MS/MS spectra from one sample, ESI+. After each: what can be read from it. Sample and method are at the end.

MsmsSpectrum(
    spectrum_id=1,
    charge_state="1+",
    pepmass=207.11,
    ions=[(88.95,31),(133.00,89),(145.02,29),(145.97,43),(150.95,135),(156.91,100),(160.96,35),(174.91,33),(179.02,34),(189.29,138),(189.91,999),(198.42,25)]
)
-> Tentative composition C11H15N2O2+. The call may need more than this one scan. Elutes at 1771 s. Energy setting: 35.

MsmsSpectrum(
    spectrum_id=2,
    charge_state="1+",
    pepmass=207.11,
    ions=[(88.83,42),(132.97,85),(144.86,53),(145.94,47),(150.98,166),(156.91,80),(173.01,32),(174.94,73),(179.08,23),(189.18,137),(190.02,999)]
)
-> Tentative composition C11H15N2O2+. The call may need more than this one scan. Elutes at 1775 s. Energy setting: 35.

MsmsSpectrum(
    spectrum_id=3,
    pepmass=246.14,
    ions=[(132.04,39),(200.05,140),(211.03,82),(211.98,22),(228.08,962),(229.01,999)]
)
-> Tentative composition C10H20N3O4+. The call may need more than this one scan. Elutes at 1798 s. Energy setting: 35.

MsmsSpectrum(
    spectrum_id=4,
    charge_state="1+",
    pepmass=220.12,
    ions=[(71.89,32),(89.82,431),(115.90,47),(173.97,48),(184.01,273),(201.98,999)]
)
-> Tentative composition C9H18NO5+. The call may need more than this one scan. Elutes at 1808 s. Energy setting: 35.

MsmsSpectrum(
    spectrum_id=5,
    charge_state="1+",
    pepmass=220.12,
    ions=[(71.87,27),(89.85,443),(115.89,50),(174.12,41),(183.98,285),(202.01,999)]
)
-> Tentative composition C9H18NO5+. The call may need more than this one scan. Elutes at 1812 s. Energy setting: 35.

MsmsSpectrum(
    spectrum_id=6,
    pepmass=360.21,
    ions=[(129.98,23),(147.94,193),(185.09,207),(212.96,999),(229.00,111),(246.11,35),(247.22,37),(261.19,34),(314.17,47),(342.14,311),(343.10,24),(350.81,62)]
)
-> Tentative composition C16H30N3O6+. The call may need more than this one scan. Elutes at 1856 s. Energy setting: 35.

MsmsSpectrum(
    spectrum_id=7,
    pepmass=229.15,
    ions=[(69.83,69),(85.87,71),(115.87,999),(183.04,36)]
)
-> Tentative composition C11H21N2O3+. The call may need more than this one scan. Elutes at 1861 s. Energy setting: 35.

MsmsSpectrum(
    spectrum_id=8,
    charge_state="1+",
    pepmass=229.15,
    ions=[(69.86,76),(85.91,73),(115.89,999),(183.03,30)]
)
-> Tentative composition C11H21N2O3+. The call may need more than this one scan. Elutes at 1866 s. Energy setting: 35.

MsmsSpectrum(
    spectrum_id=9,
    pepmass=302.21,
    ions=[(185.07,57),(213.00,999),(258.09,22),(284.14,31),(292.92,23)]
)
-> Tentative composition C14H28N3O4+. The call may need more than this one scan. Elutes at 1866 s. Energy setting: 35.

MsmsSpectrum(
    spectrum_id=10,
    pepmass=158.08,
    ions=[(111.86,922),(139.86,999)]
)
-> Tentative composition C7H12NO3+. The call may need more than this one scan. Elutes at 1877 s. Energy setting: 35.

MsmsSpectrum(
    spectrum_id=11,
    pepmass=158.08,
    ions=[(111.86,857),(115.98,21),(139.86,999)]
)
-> Tentative composition C7H12NO3+. The call may need more than this one scan. Elutes at 1886 s. Energy setting: 35.

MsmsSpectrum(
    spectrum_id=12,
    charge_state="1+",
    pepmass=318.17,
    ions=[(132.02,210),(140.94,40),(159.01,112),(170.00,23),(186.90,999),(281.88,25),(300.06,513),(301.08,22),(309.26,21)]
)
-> Tentative composition C13H24N3O6+. The call may need more than this one scan. Elutes at 1912 s. Energy setting: 35.

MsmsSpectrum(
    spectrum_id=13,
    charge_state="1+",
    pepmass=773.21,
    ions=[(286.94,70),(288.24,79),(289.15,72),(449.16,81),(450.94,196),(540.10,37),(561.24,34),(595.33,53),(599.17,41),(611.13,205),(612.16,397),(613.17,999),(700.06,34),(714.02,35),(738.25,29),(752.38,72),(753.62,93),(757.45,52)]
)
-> Tentative composition C33H41O21+. The call may need more than this one scan. Elutes at 1934 s. Energy setting: 35.

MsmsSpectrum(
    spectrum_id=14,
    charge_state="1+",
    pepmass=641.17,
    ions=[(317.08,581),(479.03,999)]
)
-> Tentative composition C28H33O17+. The call may need more than this one scan. Elutes at 1963 s. Energy setting: 35.

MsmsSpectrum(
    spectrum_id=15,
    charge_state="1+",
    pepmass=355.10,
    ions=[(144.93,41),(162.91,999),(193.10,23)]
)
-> Tentative composition C16H19O9+. The call may need more than this one scan. Elutes at 1981 s. Energy setting: 35.

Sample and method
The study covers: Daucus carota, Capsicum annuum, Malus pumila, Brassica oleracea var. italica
Mass spectrometer: LTQ-FT (Thermo Fisher Scientific)
Run details: tissue: stalk and floret; organism: Brassica oleracea var. italica; isolate: KDRI2022_SE62_KP002
Data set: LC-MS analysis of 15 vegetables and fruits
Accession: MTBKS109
